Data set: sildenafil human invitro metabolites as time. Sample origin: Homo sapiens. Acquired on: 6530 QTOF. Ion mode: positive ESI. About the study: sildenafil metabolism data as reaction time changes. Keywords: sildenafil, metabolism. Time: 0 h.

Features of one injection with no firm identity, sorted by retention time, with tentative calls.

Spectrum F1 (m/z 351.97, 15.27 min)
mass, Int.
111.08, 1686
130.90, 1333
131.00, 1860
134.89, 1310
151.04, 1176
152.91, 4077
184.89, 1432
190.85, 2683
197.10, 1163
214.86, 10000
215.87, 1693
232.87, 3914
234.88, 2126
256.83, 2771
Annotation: Likely inorganic or metal-containing ion.

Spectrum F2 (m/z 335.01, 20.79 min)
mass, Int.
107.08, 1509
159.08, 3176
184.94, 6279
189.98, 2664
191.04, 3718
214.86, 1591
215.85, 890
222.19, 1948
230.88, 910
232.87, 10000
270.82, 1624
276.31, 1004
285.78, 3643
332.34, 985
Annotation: Likely inorganic or metal-containing ion.

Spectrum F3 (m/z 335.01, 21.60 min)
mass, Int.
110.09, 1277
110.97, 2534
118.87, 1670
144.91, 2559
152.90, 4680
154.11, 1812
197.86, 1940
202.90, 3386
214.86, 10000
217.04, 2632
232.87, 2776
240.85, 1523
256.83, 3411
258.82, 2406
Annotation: Likely inorganic or metal-containing ion.

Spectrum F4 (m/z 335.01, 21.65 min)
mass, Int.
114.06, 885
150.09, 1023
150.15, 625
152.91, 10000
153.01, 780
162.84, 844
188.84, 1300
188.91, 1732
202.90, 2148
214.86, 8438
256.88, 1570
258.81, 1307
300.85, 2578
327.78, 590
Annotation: Likely inorganic or metal-containing ion.

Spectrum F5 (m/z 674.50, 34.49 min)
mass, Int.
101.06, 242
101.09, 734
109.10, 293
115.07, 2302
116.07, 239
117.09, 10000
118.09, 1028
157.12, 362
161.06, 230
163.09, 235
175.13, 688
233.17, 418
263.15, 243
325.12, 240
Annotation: Tentatively PPG (11), CC(O)COC(C)COC(C)COC(C)COC(C)COC(C)COC(C)COC(C)COC(C)COC(C)COC(C)CO (C33H68O12, [M+NH4]+).
Chance of each structure for C33H68O12 [M+NH4]+: PPG (11), CC(O)COC(C)COC(C)COC(C)COC(C)COC(C)COC(C)COC(C)COC(C)COC(C)COC(C)CO: 0.67; none of these: 0.33

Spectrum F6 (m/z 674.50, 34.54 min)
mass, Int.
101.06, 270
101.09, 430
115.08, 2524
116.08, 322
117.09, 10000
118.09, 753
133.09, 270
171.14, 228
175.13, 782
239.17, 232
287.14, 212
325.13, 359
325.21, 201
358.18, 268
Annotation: Composition C33H72NO12+; not identified further. A better scan would help confirm this.

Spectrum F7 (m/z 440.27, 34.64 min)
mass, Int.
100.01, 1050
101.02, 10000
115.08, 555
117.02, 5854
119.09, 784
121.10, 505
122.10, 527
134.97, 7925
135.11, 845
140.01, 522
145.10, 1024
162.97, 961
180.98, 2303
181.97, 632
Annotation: Best ion formula, uncertain: C20H42NO7S+.

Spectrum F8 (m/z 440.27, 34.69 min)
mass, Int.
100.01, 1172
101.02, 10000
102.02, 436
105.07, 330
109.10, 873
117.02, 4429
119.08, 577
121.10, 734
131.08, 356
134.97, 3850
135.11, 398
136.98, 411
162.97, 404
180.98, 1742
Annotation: Tentatively Docusate, CCCCC(CC)COC(=O)CC(C(=O)OCC(CC)CCCC)S(=O)(=O)O (C20H38O7S, [M+NH4]+).
Chance of each structure for C20H38O7S [M+NH4]+: Docusate, CCCCC(CC)COC(=O)CC(C(=O)OCC(CC)CCCC)S(=O)(=O)O: 0.62; none of these: 0.38

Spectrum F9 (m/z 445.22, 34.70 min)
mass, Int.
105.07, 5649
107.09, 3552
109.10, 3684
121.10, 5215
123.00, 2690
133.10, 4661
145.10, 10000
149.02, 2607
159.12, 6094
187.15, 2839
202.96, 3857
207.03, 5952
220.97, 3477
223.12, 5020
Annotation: Best ion formula, uncertain: C25H33O7+. A better scan would help confirm this.

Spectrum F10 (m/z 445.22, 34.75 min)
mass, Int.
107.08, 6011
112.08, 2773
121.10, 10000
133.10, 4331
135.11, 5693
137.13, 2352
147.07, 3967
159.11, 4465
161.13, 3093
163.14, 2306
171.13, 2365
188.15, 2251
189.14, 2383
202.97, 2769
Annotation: Best ion formula, uncertain: C25H33O7+. A better scan would help confirm this.

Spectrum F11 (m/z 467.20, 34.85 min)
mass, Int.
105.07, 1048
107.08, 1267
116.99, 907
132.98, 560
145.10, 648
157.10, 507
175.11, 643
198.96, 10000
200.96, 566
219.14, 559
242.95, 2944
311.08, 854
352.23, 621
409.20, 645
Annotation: Best ion formula, uncertain: C25H32NaO7+. Another ion of the same compound would help confirm this.

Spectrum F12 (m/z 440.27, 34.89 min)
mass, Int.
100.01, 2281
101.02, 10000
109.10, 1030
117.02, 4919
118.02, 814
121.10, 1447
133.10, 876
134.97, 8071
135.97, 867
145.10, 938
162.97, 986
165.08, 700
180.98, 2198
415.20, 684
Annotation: Tentatively Docusate, CCCCC(CC)COC(=O)CC(C(=O)OCC(CC)CCCC)S(=O)(=O)O (C20H38O7S, [M+NH4]+).

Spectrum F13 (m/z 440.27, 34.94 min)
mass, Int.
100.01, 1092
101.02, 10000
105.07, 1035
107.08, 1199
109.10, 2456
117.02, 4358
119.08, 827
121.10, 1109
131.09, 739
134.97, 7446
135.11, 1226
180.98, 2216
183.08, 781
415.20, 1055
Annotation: Tentatively Docusate, CCCCC(CC)COC(=O)CC(C(=O)OCC(CC)CCCC)S(=O)(=O)O (C20H38O7S, [M+NH4]+).

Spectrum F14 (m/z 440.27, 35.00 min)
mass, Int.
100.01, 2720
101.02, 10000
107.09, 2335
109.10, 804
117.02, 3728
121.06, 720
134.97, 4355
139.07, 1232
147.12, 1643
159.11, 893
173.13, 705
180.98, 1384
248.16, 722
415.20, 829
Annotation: Tentatively Docusate, CCCCC(CC)COC(=O)CC(C(=O)OCC(CC)CCCC)S(=O)(=O)O (C20H38O7S, [M+NH4]+).
Chance of each structure for C20H38O7S [M+NH4]+: Docusate, CCCCC(CC)COC(=O)CC(C(=O)OCC(CC)CCCC)S(=O)(=O)O: 0.59; none of these: 0.41

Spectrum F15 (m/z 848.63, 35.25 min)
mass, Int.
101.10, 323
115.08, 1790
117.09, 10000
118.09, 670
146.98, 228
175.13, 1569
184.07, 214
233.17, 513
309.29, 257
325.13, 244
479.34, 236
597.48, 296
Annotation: [M+NH4]+ of C42H86O15, probably CC(O)COC(C)COC(C)COC(C)COC(C)COC(C)COC(C)COC(C)COC(C)COC(C)COC(C)COC(C)COC(C)COC(C)CO.
Chance of each structure for C42H86O15 [M+NH4]+: CC(O)COC(C)COC(C)COC(C)COC(C)COC(C)COC(C)COC(C)COC(C)COC(C)COC(C)COC(C)COC(C)COC(C)CO: 0.74; none of these: 0.26

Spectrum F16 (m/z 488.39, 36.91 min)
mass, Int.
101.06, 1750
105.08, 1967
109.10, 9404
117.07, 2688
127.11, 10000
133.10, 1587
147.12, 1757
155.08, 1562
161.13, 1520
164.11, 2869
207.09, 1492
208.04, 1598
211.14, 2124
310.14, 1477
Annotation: Best ion formula, uncertain: C27H54NO6+.

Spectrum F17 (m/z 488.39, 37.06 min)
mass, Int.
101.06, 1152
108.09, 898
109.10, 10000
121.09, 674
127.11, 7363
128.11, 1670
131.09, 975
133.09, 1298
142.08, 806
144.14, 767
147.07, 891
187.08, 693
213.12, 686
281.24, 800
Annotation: Best ion formula, uncertain: C27H54NO6+.

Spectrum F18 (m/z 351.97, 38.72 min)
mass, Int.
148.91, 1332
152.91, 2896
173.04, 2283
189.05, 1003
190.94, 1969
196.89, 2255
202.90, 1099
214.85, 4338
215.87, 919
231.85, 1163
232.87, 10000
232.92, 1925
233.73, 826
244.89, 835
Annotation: Likely inorganic or metal-containing ion.

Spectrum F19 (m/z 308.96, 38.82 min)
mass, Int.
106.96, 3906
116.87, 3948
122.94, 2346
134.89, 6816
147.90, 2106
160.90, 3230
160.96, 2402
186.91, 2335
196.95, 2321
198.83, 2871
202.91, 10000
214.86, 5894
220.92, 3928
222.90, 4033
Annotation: Likely inorganic or metal-containing ion.

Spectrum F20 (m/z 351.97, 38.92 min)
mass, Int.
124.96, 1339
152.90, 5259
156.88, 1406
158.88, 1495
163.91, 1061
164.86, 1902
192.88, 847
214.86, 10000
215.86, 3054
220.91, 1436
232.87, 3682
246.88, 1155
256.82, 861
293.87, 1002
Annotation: Likely inorganic or metal-containing ion.

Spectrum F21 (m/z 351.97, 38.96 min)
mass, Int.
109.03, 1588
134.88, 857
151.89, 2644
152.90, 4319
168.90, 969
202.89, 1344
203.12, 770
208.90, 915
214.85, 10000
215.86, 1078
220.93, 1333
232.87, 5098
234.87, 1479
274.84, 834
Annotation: Likely inorganic or metal-containing ion.

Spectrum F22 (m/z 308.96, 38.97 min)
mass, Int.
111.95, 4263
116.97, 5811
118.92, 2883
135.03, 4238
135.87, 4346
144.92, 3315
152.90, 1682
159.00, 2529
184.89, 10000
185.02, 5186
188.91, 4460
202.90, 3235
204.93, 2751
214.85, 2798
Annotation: Likely inorganic or metal-containing ion.

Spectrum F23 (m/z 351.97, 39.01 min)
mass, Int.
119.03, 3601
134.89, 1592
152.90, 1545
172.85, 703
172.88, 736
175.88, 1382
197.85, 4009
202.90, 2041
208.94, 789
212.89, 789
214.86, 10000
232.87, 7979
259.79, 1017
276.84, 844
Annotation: Likely inorganic or metal-containing ion.

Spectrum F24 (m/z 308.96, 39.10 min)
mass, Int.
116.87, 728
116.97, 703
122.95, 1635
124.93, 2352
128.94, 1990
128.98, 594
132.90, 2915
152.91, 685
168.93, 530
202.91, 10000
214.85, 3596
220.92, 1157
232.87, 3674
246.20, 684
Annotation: Likely inorganic or metal-containing ion.

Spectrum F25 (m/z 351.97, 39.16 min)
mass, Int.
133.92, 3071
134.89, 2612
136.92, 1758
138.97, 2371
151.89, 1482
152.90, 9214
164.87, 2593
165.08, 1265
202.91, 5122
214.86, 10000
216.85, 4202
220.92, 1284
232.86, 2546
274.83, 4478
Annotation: Likely inorganic or metal-containing ion.

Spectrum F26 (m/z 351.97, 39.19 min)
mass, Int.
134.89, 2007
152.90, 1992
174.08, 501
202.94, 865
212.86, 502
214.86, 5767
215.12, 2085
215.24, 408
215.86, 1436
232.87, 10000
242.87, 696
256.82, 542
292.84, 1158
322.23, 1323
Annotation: Likely inorganic or metal-containing ion.

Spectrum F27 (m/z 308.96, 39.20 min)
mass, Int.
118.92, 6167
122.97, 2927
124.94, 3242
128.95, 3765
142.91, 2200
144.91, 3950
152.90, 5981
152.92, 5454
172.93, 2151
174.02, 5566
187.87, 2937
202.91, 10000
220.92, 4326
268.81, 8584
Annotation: Likely inorganic or metal-containing ion.

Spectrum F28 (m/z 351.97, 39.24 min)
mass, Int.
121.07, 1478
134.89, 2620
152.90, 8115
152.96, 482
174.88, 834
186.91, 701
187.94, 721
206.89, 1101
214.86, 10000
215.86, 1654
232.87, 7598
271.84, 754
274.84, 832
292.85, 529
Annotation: Likely inorganic or metal-containing ion.

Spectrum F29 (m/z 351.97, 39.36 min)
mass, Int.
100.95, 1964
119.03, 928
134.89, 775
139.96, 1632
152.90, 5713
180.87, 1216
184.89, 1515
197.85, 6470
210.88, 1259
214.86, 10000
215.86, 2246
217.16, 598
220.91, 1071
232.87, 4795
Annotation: Likely inorganic or metal-containing ion.
